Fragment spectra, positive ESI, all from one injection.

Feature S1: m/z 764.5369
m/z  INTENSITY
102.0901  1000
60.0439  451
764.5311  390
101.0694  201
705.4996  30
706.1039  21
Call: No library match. No formula scored well. Low-mass fragments fit 101.0694 C4H9N2O+, 60.0439 C2H6NO+. Retention 11.4 min.

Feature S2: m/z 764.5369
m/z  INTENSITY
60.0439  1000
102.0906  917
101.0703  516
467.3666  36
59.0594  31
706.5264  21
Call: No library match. No formula scored well. Low-mass fragments fit 101.0703 C4H9N2O+, 60.0439 C2H6NO+. Retention 11.4 min.

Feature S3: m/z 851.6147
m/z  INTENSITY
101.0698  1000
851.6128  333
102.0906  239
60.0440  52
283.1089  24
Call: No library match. No formula scored well. Low-mass fragments fit 101.0698 C4H9N2O+, 60.0440 C2H6NO+. Retention 11.4 min.

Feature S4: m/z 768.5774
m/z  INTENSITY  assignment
751.5490  1000  C47H75O7+
133.1023  297
768.5776  274  C47H78NO7+ (precursor)
752.5522  198
91.0528  128  C7H7+
171.1011  119  C9H15O3+
455.3713  99  C27H51O5+
747.2327  52
215.0933  35
456.3761  33
667.4616  32
747.0612  26
752.3064  24
Call: C47H78NO7+; most likely C47H74O7 as [M+NH4]+. No structure assigned. A better scan would help confirm this. Retention 11.4 min.
Structure candidates for C47H74O7 [M+NH4]+, most likely first: CCCCCCCCCCCCCCCCCC(=O)OCC(O)C1OC(c2ccc(CCC)cc2)OC2C(CCC)OC(c3ccc(CCC)cc3)OC12 (in silico) (0.06); CCCCCCCCCCCCCCCCCC(=O)OC(CO)C1OC(c2ccc(CCC)cc2)OC2C(CCC)OC(c3ccc(CCC)cc3)OC12 (in silico) (0.04); none of these (0.90)

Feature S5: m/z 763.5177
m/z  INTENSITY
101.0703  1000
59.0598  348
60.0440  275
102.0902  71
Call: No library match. No formula scored well. Low-mass fragments fit 101.0703 C4H9N2O+, 60.0440 C2H6NO+, 59.0598 C2H7N2+. Retention 11.4 min.

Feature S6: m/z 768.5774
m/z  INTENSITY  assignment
133.1000  1000  C10H13+
153.0915  169  C9H13O2+
171.1008  156  C9H15O3+
69.0324  150  C4H5O+
43.0166  93  C2H3O+
99.0809  75  C6H11O+
135.0796  58  C9H11O+
151.0743  55  C9H11O2+
109.0995  54  C8H13+
127.0720  51
91.0527  49  C7H7+
99.1154  43  C7H15+
95.0847  38
111.0456  36
95.0493  31
147.0799  29
Call: C47H78NO7+; most likely C47H74O7 as [M+NH4]+. No structure assigned. Retention 11.4 min.
Structure candidates for C47H74O7 [M+NH4]+, most likely first: CCCCCCCCCCCCCCCCCC(=O)OCC(O)C1OC(c2ccc(CCC)cc2)OC2C(CCC)OC(c3ccc(CCC)cc3)OC12 (in silico) (0.08); CCCCCCCCCCCCCCCCCC(=O)OC(CO)C1OC(c2ccc(CCC)cc2)OC2C(CCC)OC(c3ccc(CCC)cc3)OC12 (in silico) (0.05); none of these (0.87)

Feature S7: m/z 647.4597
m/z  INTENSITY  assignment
647.4573  1000  C42H64O3P+ (precursor)
57.0690  449  C4H9+
441.2917  429
347.1785  352
291.1140  272
189.1649  115  C14H21+
403.2385  113  C24H36O3P+
147.1172  110  C11H15+
329.1668  96
385.2290  83
235.1269  50
235.0491  48  C12H12O3P+
479.2680  40  C30H40O3P+
591.3898  40  C38H56O3P+
531.0494  39
273.0997  38
441.7070  37
617.4523  36
83.0848  19  C6H11+
385.3943  18
441.4163  15
347.8331  14
423.2083  13
145.0997  12
344.9836  12
347.7443  9
Call: Tentatively Irgafos 168, CC(C)(C)c1ccc(OP(Oc2ccc(C(C)(C)C)cc2C(C)(C)C)Oc2ccc(C(C)(C)C)cc2C(C)(C)C)c(C(C)(C)C)c1 (C42H63O3P, [M+H]+). Retention 11.4 min.
Structure candidates for C42H63O3P [M+H]+, most likely first: Irgafos 168, CC(C)(C)c1ccc(OP(Oc2ccc(C(C)(C)C)cc2C(C)(C)C)Oc2ccc(C(C)(C)C)cc2C(C)(C)C)c(C(C)(C)C)c1 (0.58); tris(3,5-ditert-butylphenyl) phosphite, CC(C)(C)c1cc(OP(Oc2cc(C(C)(C)C)cc(C(C)(C)C)c2)Oc2cc(C(C)(C)C)cc(C(C)(C)C)c2)cc(C(C)(C)C)c1 (0.07); none of these (0.35)

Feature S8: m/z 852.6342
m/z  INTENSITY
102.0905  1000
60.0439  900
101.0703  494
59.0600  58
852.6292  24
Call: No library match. No formula scored well. Low-mass fragments fit 101.0703 C4H9N2O+, 60.0439 C2H6NO+, 59.0600 C2H7N2+. Retention 11.4 min.

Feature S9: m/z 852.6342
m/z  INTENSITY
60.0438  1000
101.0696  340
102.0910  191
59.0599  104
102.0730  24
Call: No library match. No formula scored well. Low-mass fragments fit 101.0696 C4H9N2O+, 60.0438 C2H6NO+, 59.0599 C2H7N2+. Retention 11.4 min.

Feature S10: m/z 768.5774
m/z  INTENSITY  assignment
133.1006  1000  C10H13+
751.5482  625  C47H75O7+
455.3716  258  C27H51O5+
171.1014  168  C9H15O3+
267.2665  120  C18H35O+
437.3623  101  C27H49O4+
97.0278  66  C5H5O2+
585.4492  60  C37H61O5+
69.0334  59  C4H5O+
135.0816  51
123.0796  51  C8H11O+
357.2948  45
147.0797  44  C10H11O+
107.0836  44  C8H11+
617.4431  40
153.0884  38
435.3500  38
453.3574  37
752.5514  33
419.3555  32
149.0968  32
601.4417  27
125.1313  27
599.4218  25
85.0641  22
752.0467  21
747.6672  21
Call: C47H78NO7+; most likely C47H74O7 as [M+NH4]+. No structure assigned. A better scan would help confirm this. Retention 11.3 min.
Structure candidates for C47H74O7 [M+NH4]+, most likely first: CCCCCCCCCCCCCCCCCC(=O)OCC(O)C1OC(c2ccc(CCC)cc2)OC2C(CCC)OC(c3ccc(CCC)cc3)OC12 (in silico) (0.06); CCCCCCCCCCCCCCCCCC(=O)OC(CO)C1OC(c2ccc(CCC)cc2)OC2C(CCC)OC(c3ccc(CCC)cc3)OC12 (in silico) (0.04); none of these (0.90)

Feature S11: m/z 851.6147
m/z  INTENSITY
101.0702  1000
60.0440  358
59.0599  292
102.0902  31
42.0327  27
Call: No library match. No formula scored well. Low-mass fragments fit 101.0702 C4H9N2O+, 60.0440 C2H6NO+, 59.0599 C2H7N2+. Retention 11.4 min.

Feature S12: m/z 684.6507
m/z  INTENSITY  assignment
282.2784  1000  C18H36NO+
60.0430  479  C2H6NO+
90.0531  336  C3H8NO2+
264.2674  297  C18H34N+
300.2897  207  C18H38NO2+
95.0842  194  C7H11+
72.0423  190
239.2357  168  C16H31O+
43.0545  146  C3H7+
265.2515  129  C18H33O+
392.3873  127
283.2875  112
648.6288  101  C42H82NO3+
303.8997  78
666.6497  73
282.7600  69
117.9273  51
67.0545  43  C5H7+
252.2703  36
283.1321  33
111.0790  30
Call: Probably Cer 42:0;O4, C42H85NO5, as [M+H]+. Retention 11.4 min.

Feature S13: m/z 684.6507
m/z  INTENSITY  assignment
666.6375  1000  C42H84NO4+
282.2797  718  C18H36NO+
684.6506  498  C42H86NO5+ (precursor)
667.6404  283
384.3846  98  C24H50NO2+
596.9028  95
648.6212  79  C42H82NO3+
666.7028  44
265.2508  33
Call: A weak lead: Cer 42:0;O4, C42H85NO5, [M+H]+. Retention 11.4 min.

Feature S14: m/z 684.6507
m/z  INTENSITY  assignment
666.6365  1000  C42H84NO4+
684.6514  720  C42H86NO5+ (precursor)
667.6408  195
282.2796  178  C18H36NO+
648.6253  135  C42H82NO3+
300.2906  105  C18H38NO2+
667.1089  51
410.4460  46
95.0865  36
385.3817  31
667.2832  31
667.8909  27
509.8103  25
426.3930  23
264.2678  22
384.3977  22
60.0438  21
667.0438  20
Call: Ion formula probably C42H86NO5+. A better scan would help confirm this. Retention 11.4 min.

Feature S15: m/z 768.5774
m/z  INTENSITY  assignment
133.1007  1000  C10H13+
751.5498  355  C47H75O7+
153.0895  212  C9H13O2+
172.1046  98
301.1816  93
263.1797  80  C20H23+
134.1051  74
437.3624  74  C27H49O4+
603.4563  74  C37H63O6+
419.3503  64  C27H47O3+
159.1159  59  C12H15+
455.3776  59
151.0779  51
733.5358  50  C47H73O6+
327.2881  49  C20H39O3+
395.3575  44
197.0800  37
614.1035  34
101.0964  31
531.4078  31
751.7837  31
399.3177  24
Call: C47H78NO7+; most likely C47H74O7 as [M+NH4]+. No structure assigned. A better scan would help confirm this. Retention 11.4 min.
Structure candidates for C47H74O7 [M+NH4]+, most likely first: CCCCCCCCCCCCCCCCCC(=O)OCC(O)C1OC(c2ccc(CCC)cc2)OC2C(CCC)OC(c3ccc(CCC)cc3)OC12 (in silico) (0.06); CCCCCCCCCCCCCCCCCC(=O)OC(CO)C1OC(c2ccc(CCC)cc2)OC2C(CCC)OC(c3ccc(CCC)cc3)OC12 (in silico) (0.04); none of these (0.90)

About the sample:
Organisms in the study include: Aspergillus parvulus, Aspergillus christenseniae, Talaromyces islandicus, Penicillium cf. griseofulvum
MS platform: 6545 Q-TOF LC/MS
Title: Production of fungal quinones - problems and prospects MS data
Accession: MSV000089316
